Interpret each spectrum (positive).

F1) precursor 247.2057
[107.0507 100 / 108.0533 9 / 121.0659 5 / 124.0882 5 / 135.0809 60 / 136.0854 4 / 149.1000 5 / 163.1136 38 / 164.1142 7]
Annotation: By mass alone: 135.0809 C9H11O+, 121.0659 C8H9O+. It comes off at 398 s.

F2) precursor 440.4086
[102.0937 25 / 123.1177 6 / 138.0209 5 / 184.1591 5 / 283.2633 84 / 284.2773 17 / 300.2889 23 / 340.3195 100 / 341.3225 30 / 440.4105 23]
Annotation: Ion formula C27H54NO3+; adduct and structure open. A better scan would help confirm this. It comes off at 403 s.

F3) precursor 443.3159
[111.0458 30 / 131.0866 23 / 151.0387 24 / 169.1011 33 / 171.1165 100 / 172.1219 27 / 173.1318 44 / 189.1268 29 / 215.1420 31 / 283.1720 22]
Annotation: Assigned ions: 189.1268 C13H17O+, 171.1165 C13H15+, 169.1011 C13H13+, 151.0387 C8H7O3+, 131.0866 C10H11+. Best ion formula, uncertain: C28H43O4+. It comes off at 405 s.

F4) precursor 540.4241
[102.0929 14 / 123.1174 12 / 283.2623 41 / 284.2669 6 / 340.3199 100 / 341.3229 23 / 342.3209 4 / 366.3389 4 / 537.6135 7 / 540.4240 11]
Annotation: Main product ions: 340.3199 C21H42NO2+, 283.2623 C18H35O2+. Likely formula C31H57NO6 ([M+H]+, ion C31H58NO6+). Class: Fatty Acyls. Confidence 0.81. It comes off at 408 s.
Possible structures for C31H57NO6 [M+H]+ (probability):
CCCCCCCCCCCCCCCC(=O)OCCN1C(C)(C)CC(OC(=O)CCC(=O)O)CC1(C)C (in silico): 0.23
none of these: 0.77

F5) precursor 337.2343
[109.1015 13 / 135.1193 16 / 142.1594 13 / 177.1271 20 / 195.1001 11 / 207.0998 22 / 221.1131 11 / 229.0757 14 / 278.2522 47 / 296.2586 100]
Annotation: Best ion formula, uncertain: C18H34NaO4+. A better scan would help confirm this. Some main peaks are unassigned, so the spectrum may be mixed. It comes off at 386 s.

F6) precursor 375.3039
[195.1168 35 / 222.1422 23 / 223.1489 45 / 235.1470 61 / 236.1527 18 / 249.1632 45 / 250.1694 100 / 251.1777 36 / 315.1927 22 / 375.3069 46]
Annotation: Best ion formula, uncertain: C28H39+. Another ion of the same compound would help confirm this. It comes off at 394 s.

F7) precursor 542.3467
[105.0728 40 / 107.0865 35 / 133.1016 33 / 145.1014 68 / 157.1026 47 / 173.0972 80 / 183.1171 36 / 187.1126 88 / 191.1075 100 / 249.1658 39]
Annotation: Best ion formula, uncertain: C32H48NO6+. A better scan would help confirm this. Confidence 0.80. It comes off at 395 s.

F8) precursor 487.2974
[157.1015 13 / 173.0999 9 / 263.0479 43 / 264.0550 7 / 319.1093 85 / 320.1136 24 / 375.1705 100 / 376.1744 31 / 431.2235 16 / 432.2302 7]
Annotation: Fragments: 375.1705 C21H28O4P+, 319.1093 C17H20O4P+, 263.0479 C13H12O4P+. Tentatively CC(C)(C)c1cc2c(c(C(C)(C)C)c1)OP(=O)(O)Oc1c(cc(C(C)(C)C)cc1C(C)(C)C)C2 (C29H43O4P, [M+H]+). Confidence 0.54. It comes off at 409 s.
Possible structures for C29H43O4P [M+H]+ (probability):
CC(C)(C)c1cc2c(c(C(C)(C)C)c1)OP(=O)(O)Oc1c(cc(C(C)(C)C)cc1C(C)(C)C)C2: 0.54
none of these: 0.46

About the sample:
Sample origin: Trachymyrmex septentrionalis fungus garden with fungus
Mass spectrometer: maXis
Sample metadata: strain: JKS1884; extract: dichloromethane-methanol 2:1; method: C18 reverse phase, ESI positive, maXis Q-TOF; material: fungus garden
Title: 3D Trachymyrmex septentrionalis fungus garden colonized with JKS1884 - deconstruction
